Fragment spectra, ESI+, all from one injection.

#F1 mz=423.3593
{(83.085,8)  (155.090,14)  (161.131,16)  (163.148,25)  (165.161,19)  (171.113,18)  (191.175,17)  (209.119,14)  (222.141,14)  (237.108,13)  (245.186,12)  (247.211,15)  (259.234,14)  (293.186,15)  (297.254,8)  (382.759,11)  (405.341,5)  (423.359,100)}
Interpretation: By mass alone: 163.148 C12H19+, 83.085 C6H11+. No confident formula. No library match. Retention time: 7.6 min.

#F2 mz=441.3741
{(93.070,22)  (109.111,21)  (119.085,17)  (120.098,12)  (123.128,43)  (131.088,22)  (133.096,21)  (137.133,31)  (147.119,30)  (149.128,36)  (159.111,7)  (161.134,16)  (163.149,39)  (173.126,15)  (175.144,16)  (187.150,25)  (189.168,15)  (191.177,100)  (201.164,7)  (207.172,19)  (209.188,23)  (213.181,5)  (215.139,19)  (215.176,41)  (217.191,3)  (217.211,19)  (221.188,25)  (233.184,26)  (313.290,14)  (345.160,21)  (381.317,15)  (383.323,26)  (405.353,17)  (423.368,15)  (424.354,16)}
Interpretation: Neutral losses: 2 H2O to 405.353. By mass alone: 163.149 C12H19+, 149.128 C6H17N2O2+, 137.133 C10H17+, 133.096 C5H13N2O2+, 119.085 C9H11+, 93.070 C7H9+. No confident formula. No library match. Retention time: 7.7 min.

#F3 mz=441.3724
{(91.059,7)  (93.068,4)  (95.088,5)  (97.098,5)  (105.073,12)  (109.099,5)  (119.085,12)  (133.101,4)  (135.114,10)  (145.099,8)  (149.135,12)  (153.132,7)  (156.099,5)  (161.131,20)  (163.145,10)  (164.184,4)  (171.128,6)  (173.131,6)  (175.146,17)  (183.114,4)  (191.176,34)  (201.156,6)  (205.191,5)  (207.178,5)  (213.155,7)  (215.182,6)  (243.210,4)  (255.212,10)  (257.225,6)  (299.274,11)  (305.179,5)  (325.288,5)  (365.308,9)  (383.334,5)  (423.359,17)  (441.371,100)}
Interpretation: Ion formula C30H49O2+; adduct and structure open. Retention time: 7.7 min.

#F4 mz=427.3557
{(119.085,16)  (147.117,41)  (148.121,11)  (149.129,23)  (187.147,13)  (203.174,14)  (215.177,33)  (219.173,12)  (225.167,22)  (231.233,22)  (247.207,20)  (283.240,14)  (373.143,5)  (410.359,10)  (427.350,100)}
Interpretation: By mass alone: 147.117 C11H15+, 119.085 C9H11+. No confident formula. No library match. Retention time: 7.7 min.

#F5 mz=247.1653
{(108.067,4)  (124.086,100)(C6H10N3+)  (124.109,6)  (148.088,13)  (165.110,4)  (189.144,4)  (213.228,3)  (247.167,19)(precursor)}
Interpretation: Ion formula C12H19N6+; adduct and structure open. This scan alone may not settle the call. (p = 0.94). Retention time: 7.7 min.

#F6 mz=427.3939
{(95.084,11)(C7H11+)  (105.068,4)  (107.084,5)  (109.100,16)(C8H13+)  (121.102,3)(C9H13+)  (123.118,10)(C9H15+)  (135.119,18)  (137.134,5)  (138.131,3)  (149.132,17)(C11H17+)  (151.149,5)(C11H19+)  (161.131,13)(C12H17+)  (163.147,14)(C12H19+)  (165.156,3)  (175.144,4)  (177.162,3)  (179.145,12)  (189.158,6)  (191.179,34)(C14H23+)  (203.175,8)  (205.195,19)(C15H25+)  (207.174,7)(C14H23O+)  (216.178,3)  (217.193,17)(C16H25+)  (219.209,18)(C16H27+)  (229.192,3)  (233.217,4)  (247.244,3)  (255.210,3)(C19H27+)  (261.247,3)  (261.258,5)(C19H33+)  (261.265,4)  (339.301,4)  (409.381,42)(C30H49+)  (410.385,4)  (427.391,100)(precursor)}
Interpretation: C30H51O+; most likely C30H50O as [M+H]+. No structure assigned. Class: Prenol lipids. (p = 0.85). Retention time: 7.8 min.

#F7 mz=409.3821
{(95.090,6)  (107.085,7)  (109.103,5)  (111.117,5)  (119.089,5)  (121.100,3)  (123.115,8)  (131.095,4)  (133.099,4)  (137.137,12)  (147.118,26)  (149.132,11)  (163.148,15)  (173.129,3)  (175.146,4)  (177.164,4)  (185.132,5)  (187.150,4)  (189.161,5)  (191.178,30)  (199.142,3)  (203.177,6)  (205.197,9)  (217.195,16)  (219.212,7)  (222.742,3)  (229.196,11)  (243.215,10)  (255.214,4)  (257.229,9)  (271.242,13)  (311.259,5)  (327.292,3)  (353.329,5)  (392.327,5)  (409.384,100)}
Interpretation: Ion formula C30H49+; adduct and structure open. This scan alone may not settle the call. Retention time: 7.8 min.

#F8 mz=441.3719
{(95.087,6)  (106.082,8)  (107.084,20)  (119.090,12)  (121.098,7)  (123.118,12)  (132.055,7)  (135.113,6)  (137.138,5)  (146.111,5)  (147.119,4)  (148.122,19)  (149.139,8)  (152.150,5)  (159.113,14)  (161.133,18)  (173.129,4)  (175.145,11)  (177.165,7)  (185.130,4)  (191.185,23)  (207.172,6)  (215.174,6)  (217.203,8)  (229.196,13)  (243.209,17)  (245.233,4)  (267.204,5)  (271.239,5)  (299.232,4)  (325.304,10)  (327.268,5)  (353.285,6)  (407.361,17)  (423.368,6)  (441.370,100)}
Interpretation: Ion formula C30H49O2+; adduct and structure open. Retention time: 7.9 min.

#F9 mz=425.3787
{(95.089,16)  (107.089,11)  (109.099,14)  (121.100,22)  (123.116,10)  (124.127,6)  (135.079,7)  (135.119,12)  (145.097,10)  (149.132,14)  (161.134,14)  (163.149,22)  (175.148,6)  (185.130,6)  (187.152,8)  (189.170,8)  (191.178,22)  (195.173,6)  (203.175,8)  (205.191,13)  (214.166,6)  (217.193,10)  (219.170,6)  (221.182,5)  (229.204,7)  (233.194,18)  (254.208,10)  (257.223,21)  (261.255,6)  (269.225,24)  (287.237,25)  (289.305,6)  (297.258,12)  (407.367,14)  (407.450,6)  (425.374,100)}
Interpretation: Ion formula C30H49O+; adduct and structure open. Retention time: 7.9 min.

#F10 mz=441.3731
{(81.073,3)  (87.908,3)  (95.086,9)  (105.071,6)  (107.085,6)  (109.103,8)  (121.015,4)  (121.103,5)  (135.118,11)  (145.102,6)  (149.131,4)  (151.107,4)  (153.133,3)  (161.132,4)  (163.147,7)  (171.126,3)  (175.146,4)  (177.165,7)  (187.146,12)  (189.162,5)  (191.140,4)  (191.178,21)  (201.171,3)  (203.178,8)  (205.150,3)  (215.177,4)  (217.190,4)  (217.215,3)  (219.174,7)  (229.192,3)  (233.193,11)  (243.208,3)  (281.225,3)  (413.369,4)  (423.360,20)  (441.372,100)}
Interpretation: Ion formula C30H49O2+; adduct and structure open. This scan alone may not settle the call. Retention time: 7.9 min.

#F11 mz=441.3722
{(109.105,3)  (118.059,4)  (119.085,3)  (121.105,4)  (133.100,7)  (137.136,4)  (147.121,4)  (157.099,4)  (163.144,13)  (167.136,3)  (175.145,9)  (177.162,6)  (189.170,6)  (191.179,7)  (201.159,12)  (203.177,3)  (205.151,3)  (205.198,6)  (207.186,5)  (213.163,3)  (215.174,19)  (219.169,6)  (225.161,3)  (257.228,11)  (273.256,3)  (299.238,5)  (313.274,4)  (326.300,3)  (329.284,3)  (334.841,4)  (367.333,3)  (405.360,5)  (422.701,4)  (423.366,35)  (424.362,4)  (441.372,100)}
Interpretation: Ion formula C30H49O2+; adduct and structure open. Retention time: 7.9 min.

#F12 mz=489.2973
{(307.170,13)(C21H23O2+)  (353.171,100)(C20H26NaO4+)  (354.176,6)  (371.180,9)  (489.294,41)(precursor)}
Interpretation: C30H42NaO4+; most likely C30H42O4 as [M+Na]+. No structure assigned. Another ion of the same compound would help confirm this. (p = 0.78). Retention time: 8.0 min.

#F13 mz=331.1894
{(95.090,3)  (163.078,4)  (173.058,12)(C11H9O2+)  (183.086,5)  (187.070,6)  (191.109,11)  (197.091,5)  (199.111,3)  (203.109,6)  (205.117,4)  (211.115,10)  (215.107,33)(C14H15O2+)  (225.128,13)(C16H17O+)  (227.142,5)(C16H19O+)  (229.123,7)(C15H17O2+)  (239.187,3)  (243.101,5)(C15H15O3+)  (243.135,13)  (249.115,4)  (257.192,3)  (261.119,3)  (267.171,33)  (271.127,6)  (285.140,4)  (285.184,100)(C19H25O2+)  (285.221,4)  (285.284,4)  (289.143,14)(C17H21O4+)  (289.206,3)  (303.191,13)  (313.176,5)  (331.188,63)(precursor)}
Interpretation: Ion formula C20H27O4+; adduct and structure open. Class: Prenol lipids. This scan alone may not settle the call. (p = 0.97). Retention time: 8.0 min.

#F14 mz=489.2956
{(93.070,8)(C7H9+)  (301.684,2)  (307.165,26)(C19H24NaO2+)  (309.185,2)  (310.182,3)  (311.956,2)  (353.170,58)(C20H26NaO4+)  (355.180,3)  (355.225,3)  (371.181,7)  (373.192,2)  (433.266,2)  (489.296,100)(precursor)}
Interpretation: C30H42NaO4+; most likely C30H42O4 as [M+Na]+. No structure assigned. Another ion of the same compound would help confirm this. (p = 0.77). Retention time: 8.0 min.

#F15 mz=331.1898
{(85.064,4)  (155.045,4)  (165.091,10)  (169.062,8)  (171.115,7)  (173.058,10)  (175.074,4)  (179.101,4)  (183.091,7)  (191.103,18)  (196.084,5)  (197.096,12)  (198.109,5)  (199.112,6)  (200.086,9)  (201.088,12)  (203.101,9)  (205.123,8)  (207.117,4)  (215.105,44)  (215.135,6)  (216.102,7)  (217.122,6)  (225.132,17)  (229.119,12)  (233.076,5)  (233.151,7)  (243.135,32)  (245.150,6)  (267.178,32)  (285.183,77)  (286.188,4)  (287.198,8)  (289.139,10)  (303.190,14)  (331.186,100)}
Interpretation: Neutral losses: CH2O2 to 285.183. No confident formula. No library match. Retention time: 8.0 min.

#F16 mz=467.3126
{(81.075,9)  (101.057,10)  (169.105,13)  (191.106,14)(C12H15O2+)  (200.082,11)(C13H12O2+•)  (205.118,19)  (215.103,12)  (217.123,8)(C14H17O2+)  (257.106,12)  (267.174,16)(C19H23O+)  (271.172,14)  (285.183,57)(C19H25O2+)  (289.143,16)(C17H21O4+)  (313.176,11)  (331.188,100)(C20H27O4+)}
Interpretation: C30H43O4+; most likely C30H42O4 as [M+H]+. No structure assigned. (p = 0.80). Retention time: 8.0 min.

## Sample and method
Source: Rosmarinus officinalis
Mass spectrometer: Maxis II qTOF
Method: Maxis II qTOF
Material: leaf
Setting: plant zone 6
Project: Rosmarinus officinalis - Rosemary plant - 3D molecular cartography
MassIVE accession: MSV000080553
